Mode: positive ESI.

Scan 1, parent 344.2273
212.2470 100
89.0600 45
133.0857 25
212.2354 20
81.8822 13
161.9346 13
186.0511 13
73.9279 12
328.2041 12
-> Best ion formula, uncertain: C14H34NO8+. Much of the strong signal is not assigned to this ion. Observed at 27.5 min. CE 30.

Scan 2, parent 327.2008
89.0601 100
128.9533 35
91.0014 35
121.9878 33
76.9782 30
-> Likely heptaethylene glycol, OCCOCCOCCOCCOCCOCCOCCO (C14H30O8, [M+H]+). The spectrum may be mixed. Observed at 27.5 min. CE 30.

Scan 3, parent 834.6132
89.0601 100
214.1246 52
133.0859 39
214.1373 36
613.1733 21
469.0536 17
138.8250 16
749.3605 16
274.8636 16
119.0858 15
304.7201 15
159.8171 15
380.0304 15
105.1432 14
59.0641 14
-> Best ion formula, uncertain: C41H88NO15+. A better scan would help confirm this. Observed at 27.4 min. CE 30.

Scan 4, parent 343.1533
163.0747 100 C10H11O2+ (C10H12O3 lost)
105.0336 30 C7H5O+
187.1921 19
329.8559 19
240.2325 18
78.8834 17
-> Tentatively Di(propylene glycol) dibenzoate, CC(COCC(C)OC(=O)c1ccccc1)OC(=O)c1ccccc1 or a related isomer (C20H22O5, [M+H]+). A better scan would help confirm this. Estimated probability 0.68. Observed at 27.5 min. CE 30.
Possible structures for C20H22O5 [M+H]+ (probability): 32% Di(propylene glycol) dibenzoate, CC(COCC(C)OC(=O)c1ccccc1)OC(=O)c1ccccc1; 8% 2-(2-benzoyloxypropoxy)propyl benzoate, CC(COC(=O)c1ccccc1)OCC(C)OC(=O)c1ccccc1; 3% 3-(3-benzoyloxypropoxy)propyl benzoate, O=C(OCCCOCCCOC(=O)c1ccccc1)c1ccccc1; 57% not listed

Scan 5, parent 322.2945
89.0600 100
151.0962 47 C6H15O4+ (C11H25N lost)
223.0650 36
137.9477 34
71.0859 30 C5H11+
77.9082 28
230.8138 27
-> Best ion formula, uncertain: C17H40NO4+. The call may need more than this one scan. Estimated probability 0.81. Observed at 27.5 min. CE 30.
Possible structures for C17H36O4 [M+NH4]+ (probability): 51% 2-[2-(2-undecoxyethoxy)ethoxy]ethanol, CCCCCCCCCCCOCCOCCOCCO; 49% not listed

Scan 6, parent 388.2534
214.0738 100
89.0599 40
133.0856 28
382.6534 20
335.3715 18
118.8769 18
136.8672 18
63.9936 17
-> Best ion formula, uncertain: C16H38NO9+. Much of the strong signal is not assigned to this ion. The spectrum may be mixed. Observed at 27.5 min. CE 30.

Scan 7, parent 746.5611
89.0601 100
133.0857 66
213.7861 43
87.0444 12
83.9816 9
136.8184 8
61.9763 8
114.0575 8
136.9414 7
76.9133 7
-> Fragments with one fitting formula: 133.0857 C6H13O3+, 89.0601 C4H9O2+, 87.0444 C4H7O2+. Observed at 27.4 min. CE 30.

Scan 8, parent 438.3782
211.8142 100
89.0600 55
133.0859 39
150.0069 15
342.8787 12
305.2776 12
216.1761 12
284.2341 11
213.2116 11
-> Fragments with one fitting formula: 133.0859 C6H13O3+, 89.0600 C4H9O2+. Observed at 27.5 min. CE 30.

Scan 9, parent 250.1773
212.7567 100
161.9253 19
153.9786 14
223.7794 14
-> Best ion formula, uncertain: C13H25NNaO2+. Another ion of the same compound would help confirm this. Much of the strong signal is not assigned to this ion. Observed at 27.5 min. CE 30.

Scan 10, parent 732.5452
89.0600 100 C4H9O2+
133.0857 72 C6H13O3+
313.7258 18
395.0156 15
191.1356 15
371.0796 13
66.9917 12
-> C36H78NO13+; most likely C36H74O13 as [M+NH4]+. No structure assigned. Estimated probability 0.75. Observed at 27.5 min. CE 30.
Possible structures for C36H74O13 [M+NH4]+ (probability): 39% CCCCCCCCCCCCOCCOCCOCCOCCOCCOCCOCCOCCOCCOCCOCCOCCO; 4% CCCCCCCOCCOCCOCCOCCOCCOCCOCCOCCOCCOCCOCCOCCOCCCCC; 3% CCCCCCOCCOCCOCCOCCOCCOCCOCCOCCOCCOCCOCCOCCOCCCCCC; 54% not listed

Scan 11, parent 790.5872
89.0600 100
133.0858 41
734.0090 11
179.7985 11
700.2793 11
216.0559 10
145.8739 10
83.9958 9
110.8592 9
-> Fragments with one fitting formula: 133.0858 C6H13O3+, 89.0600 C4H9O2+. Observed at 27.5 min. CE 30.

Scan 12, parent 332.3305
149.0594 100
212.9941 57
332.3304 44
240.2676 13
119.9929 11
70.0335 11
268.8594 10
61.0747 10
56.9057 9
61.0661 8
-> Best ion formula, uncertain: C23H42N+. Much of the strong signal is not assigned to this ion. The spectrum may be mixed. Observed at 27.5 min. CE 30.

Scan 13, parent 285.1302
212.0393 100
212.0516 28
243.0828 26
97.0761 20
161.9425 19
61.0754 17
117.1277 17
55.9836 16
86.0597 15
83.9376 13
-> Mass differences fit C3H6 to 243.0828. Fragments with one fitting formula: 117.1277 C7H17O+, 86.0597 C4H8NO+. Observed at 27.5 min. CE 30.

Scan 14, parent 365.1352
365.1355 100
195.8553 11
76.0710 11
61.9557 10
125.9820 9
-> Best ion formula, uncertain: C20H22NaO5+. Another ion of the same compound would help confirm this. Observed at 27.4 min. CE 30.

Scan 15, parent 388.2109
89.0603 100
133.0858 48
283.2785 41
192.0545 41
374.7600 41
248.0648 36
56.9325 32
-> Best ion formula, uncertain: C22H30NO5+. Much of the strong signal is not assigned to this ion. Observed at 27.5 min. CE 30.

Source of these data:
MS platform: Thermo Q Exactive HF-X Orbitrap
Study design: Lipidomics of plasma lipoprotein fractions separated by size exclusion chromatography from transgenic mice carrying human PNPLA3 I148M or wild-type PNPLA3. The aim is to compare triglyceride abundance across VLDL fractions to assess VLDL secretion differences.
Run details: method: reversed phase C30, polarity switching; run type: pooled QC; material: Blood (plasma); chromatography: Reversed phase; Thermo Accucore C30 (150 x 2.1 mm, 2.6 µm); sample source: Plasma VLDL Fraction
Title: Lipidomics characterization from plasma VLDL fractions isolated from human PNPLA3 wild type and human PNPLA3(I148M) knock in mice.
